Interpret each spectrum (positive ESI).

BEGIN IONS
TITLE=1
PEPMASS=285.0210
156.011 100 C6H6NO2S+
285.023 55 C10H10ClN4O2S+ precursor
108.044 20 C6H6NO+
92.047 17
157.012 6
262.044 5
155.972 4
END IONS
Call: Tentatively Sulfachloropyridazine, Nc1ccc(S(=O)(=O)Nc2ccc(Cl)nn2)cc1 (C10H9ClN4O2S, [M+H]+). A better scan would help confirm this. Confidence 0.52. Elutes at 152 s.
Possible structures for C10H9ClN4O2S [M+H]+ (probability): 0.52 Sulfachloropyridazine, Nc1ccc(S(=O)(=O)Nc2ccc(Cl)nn2)cc1; 0.33 Sulfaclozine, Nc1ccc(S(=O)(=O)Nc2cncc(Cl)n2)cc1; 0.04 sulfachlorpyrazine, Nc1ccc(S(=O)(=O)Nc2cnc(Cl)cn2)cc1; 0.11 other

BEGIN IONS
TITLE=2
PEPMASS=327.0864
208.030 100
182.049 74
327.088 53 C11H15N6O4S+ precursor
165.023 25
183.057 20
134.044 13
194.003 12 C7H4N3O2S+
159.080 10
161.023 9
261.953 9
235.096 9
173.071 8
237.040 7
212.102 7 C9H14N3O3+
166.020 6
210.149 6
269.135 6
129.009 6
167.028 6
184.043 6 C8H10NO2S+
210.023 6
221.031 6 C8H5N4O4+
265.251 6
282.006 6
307.163 6
86.094 6
250.063 6
255.077 6
END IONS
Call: Tentatively CSc1nc(NC(=O)NC(C(=O)O)C(C)O)c2[nH]cnc2n1 (C11H14N6O4S, [M+H]+). Confidence 0.50. Elutes at 137 s.
Possible structures for C11H14N6O4S [M+H]+ (probability): 0.50 CSc1nc(NC(=O)NC(C(=O)O)C(C)O)c2[nH]cnc2n1; 0.50 other

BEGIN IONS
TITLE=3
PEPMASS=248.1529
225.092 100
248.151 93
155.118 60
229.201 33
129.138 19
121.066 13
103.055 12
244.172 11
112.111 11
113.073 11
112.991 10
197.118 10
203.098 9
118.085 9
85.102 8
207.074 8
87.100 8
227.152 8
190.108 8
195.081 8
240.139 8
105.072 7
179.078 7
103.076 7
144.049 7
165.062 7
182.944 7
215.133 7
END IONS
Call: By mass alone: 129.138 C7H17N2+, 112.111 C7H14N+, 85.102 C6H13+. Elutes at 139 s.

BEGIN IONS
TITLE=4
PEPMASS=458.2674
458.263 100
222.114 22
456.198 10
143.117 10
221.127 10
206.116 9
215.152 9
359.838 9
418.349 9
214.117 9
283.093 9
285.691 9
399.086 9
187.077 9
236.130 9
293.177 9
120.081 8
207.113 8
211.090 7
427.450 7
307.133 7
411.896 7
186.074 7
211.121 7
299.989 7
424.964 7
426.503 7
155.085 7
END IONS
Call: Ion formula probably C25H36N3O5+. A better scan would help confirm this. Elutes at 143 s.

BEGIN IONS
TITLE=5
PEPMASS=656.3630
656.361 100 C29H50N7O10+ precursor
385.207 79
386.215 12
204.091 11
126.054 10
195.115 9
486.251 8
187.105 8
288.153 7 C7H22N5O7+
272.164 7 C17H22NO2+
610.301 6
326.792 6
567.325 6
178.128 5
186.076 5 C8H12NO4+
554.231 5
367.205 5 C15H31N2O8+
427.159 5
622.019 4
251.844 4
325.197 4
573.596 4
395.064 4
474.167 4
535.594 4
143.118 4 C7H15N2O+
171.111 4
519.929 4
END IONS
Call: Ion C29H50N7O10+, likely [M+H]+ of C29H49N7O10; structure open. A better scan would help confirm this. Confidence 0.86. Elutes at 125 s.
Possible structures for C29H49N7O10 [M+H]+ (probability): 0.12 CC(N)C(=O)NC(C(=O)NC(C(=O)N1CCCC1C(=O)N1CCCC1C(=O)NC(C(=O)NC(C)C(=O)O)C(C)O)C(C)O)C(C)C (in silico); 0.88 other

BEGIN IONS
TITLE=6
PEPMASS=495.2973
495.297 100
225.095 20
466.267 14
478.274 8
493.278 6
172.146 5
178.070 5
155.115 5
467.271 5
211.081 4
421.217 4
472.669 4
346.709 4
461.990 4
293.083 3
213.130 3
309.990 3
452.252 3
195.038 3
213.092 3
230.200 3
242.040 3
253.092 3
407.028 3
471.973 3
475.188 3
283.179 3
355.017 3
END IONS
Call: The ion is C28H39N4O4+. A better scan would help confirm this. Elutes at 138 s.

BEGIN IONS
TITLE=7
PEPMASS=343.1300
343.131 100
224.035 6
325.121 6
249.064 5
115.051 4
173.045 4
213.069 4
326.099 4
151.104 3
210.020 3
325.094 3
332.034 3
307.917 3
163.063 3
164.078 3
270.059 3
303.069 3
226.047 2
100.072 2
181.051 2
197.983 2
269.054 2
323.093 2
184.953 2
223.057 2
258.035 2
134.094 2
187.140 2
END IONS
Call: Ion formula probably C18H19N2O5+. A better scan would help confirm this. Elutes at 134 s.

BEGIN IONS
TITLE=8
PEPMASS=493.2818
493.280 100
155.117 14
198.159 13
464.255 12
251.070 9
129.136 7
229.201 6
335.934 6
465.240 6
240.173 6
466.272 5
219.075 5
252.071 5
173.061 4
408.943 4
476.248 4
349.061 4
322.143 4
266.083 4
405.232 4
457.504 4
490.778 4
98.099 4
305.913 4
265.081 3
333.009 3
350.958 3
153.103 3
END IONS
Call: The ion is C28H37N4O4+. A better scan would help confirm this. Elutes at 147 s.

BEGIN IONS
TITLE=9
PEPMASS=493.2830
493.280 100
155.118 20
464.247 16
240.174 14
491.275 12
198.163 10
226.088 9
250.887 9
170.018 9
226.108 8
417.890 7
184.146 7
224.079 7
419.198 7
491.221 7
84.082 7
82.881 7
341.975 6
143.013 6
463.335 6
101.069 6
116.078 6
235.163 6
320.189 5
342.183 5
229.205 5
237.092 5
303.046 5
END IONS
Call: The ion is C28H37N4O4+. A better scan would help confirm this. Elutes at 148 s.

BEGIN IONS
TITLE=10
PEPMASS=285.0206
156.012 100 C6H6NO2S+ from *S(=O)(=O)c1ccc(N)cc1
285.018 28 C10H10ClN4O2S+ precursor
108.043 22 C6H6NO+
157.015 12
92.049 11 C6H6N+ from *c1ccc(N)cc1
130.016 7 C4H5ClN3+ from *Nc1ccc(Cl)nn1
276.952 5
168.042 4
221.068 4
110.057 3
205.201 3
244.945 3
158.007 3
109.064 3
END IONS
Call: [M+H]+ of C10H9ClN4O2S, probably Sulfachloropyridazine, Nc1ccc(S(=O)(=O)Nc2ccc(Cl)nn2)cc1. Confidence 0.87. Elutes at 150 s.
Possible structures for C10H9ClN4O2S [M+H]+ (probability): 0.87 Sulfachloropyridazine, Nc1ccc(S(=O)(=O)Nc2ccc(Cl)nn2)cc1; 0.04 Sulfaclozine, Nc1ccc(S(=O)(=O)Nc2cncc(Cl)n2)cc1; 0.09 other

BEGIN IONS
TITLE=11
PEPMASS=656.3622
385.208 100
656.364 85 C29H50N7O10+ precursor
386.208 21
288.155 19
199.109 17 C9H15N2O3+
143.118 14 C7H15N2O+
204.088 13
195.116 9 C15H15+
486.259 9
191.102 9 C7H15N2O4+
385.164 8
171.111 7
653.825 7
237.125 7 C12H17N2O3+
622.021 7
459.043 6
270.140 6 C7H20N5O6+
638.354 6 C29H48N7O9+
320.102 5
414.910 5
227.109 5
429.295 5
199.088 5
263.984 5
468.241 5
623.478 5
625.636 5
648.958 5
END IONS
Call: Ion C29H50N7O10+, likely [M+H]+ of C29H49N7O10; structure open. A better scan would help confirm this. Confidence 0.79. Elutes at 124 s.
Possible structures for C29H49N7O10 [M+H]+ (probability): 0.11 CC(N)C(=O)NC(C(=O)NC(C(=O)N1CCCC1C(=O)N1CCCC1C(=O)NC(C(=O)NC(C)C(=O)O)C(C)O)C(C)O)C(C)C (in silico); 0.89 other

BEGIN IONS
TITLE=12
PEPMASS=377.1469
377.148 100 C17H21N4O6+ precursor
243.089 45 C12H11N4O2+
216.078 14
132.101 6 C6H14NO2+
172.089 6
238.926 5
355.215 5
209.097 4 C15H13O+
313.206 4
317.667 4
358.176 4
366.655 4
111.117 3 C8H15+
175.038 3 C10H7O3+
147.061 3
149.060 3 C9H9O2+
219.028 3 C11H7O5+
361.260 3
140.063 3
208.965 3
255.078 3 C14H11N2O3+
88.041 3
347.393 3
96.125 3
280.788 3
375.087 3
172.063 3
234.946 3
END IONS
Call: Tentatively Riboflavin, Cc1cc2nc3c(=O)[nH]c(=O)nc-3n(CC(O)C(O)C(O)CO)c2cc1C (C17H20N4O6, [M+H]+). Likely class: Pteridines and derivatives. Confidence 0.56. Elutes at 137 s.
Possible structures for C17H20N4O6 [M+H]+ (probability): 0.56 Riboflavin, Cc1cc2nc3c(=O)[nH]c(=O)nc-3n(CC(O)C(O)C(O)CO)c2cc1C; 0.09 Cc1ccc2c(nc3c(=O)[nH]c(=O)nc-3n2CC(O)C(O)C(O)CO)c1C; 0.35 other

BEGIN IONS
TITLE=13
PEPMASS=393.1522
393.153 100 C16H21N6O6+ precursor
216.089 79 C10H10N5O+
300.110 47 C14H14N5O3+
240.088 26
217.090 10
241.091 8
246.102 8
204.089 7 C9H10N5O+
301.104 6 C13H13N6O3+
189.103 6 C11H13N2O+
375.107 6
225.065 5
332.652 5
202.072 5
360.002 5
348.769 5
201.066 4 C11H9N2O2+
337.206 4
302.894 4
320.954 4
361.125 4 C15H17N6O5+
258.097 4
349.008 4
268.084 4 C13H10N5O2+
248.094 3
333.810 3
373.112 3
385.717 3
END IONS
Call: Tentatively COC(=O)NC(C(=O)OC)C(O)Cc1c(C)nc2n(C)c3nc[nH]c3c(=O)n12 (C16H20N6O6, [M+H]+). Confidence 0.60. Elutes at 137 s.
Possible structures for C16H20N6O6 [M+H]+ (probability): 0.60 COC(=O)NC(C(=O)OC)C(O)Cc1c(C)nc2n(C)c3nc[nH]c3c(=O)n12; 0.03 COC(=O)NC(CC(O)c1c(C)nc2n(C)c3nc[nH]c3c(=O)n12)C(=O)OC (in silico); 0.37 other

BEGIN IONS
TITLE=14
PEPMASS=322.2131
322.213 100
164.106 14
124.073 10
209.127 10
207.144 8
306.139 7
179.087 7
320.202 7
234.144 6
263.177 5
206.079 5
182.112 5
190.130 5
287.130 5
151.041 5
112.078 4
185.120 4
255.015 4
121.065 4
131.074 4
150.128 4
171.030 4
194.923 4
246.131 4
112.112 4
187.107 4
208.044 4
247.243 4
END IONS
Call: By mass alone: 150.128 C10H16N+, 112.112 C7H14N+. Elutes at 141 s.

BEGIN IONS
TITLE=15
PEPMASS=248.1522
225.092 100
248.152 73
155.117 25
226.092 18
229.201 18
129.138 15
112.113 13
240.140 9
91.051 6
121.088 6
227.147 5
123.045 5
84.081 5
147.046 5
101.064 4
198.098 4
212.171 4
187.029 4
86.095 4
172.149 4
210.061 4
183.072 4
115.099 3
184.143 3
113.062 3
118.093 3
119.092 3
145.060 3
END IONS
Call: By mass alone: 129.138 C7H17N2+, 112.113 C7H14N+. Elutes at 140 s.

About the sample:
Species: Homo sapiens
Acquired on: impact
Extract: ethanol-water (9:1)
Material: feces
Method: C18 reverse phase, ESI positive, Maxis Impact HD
Clinical group: healthy
Time: day 0
Dataset: Malawi Legume Study
Accession: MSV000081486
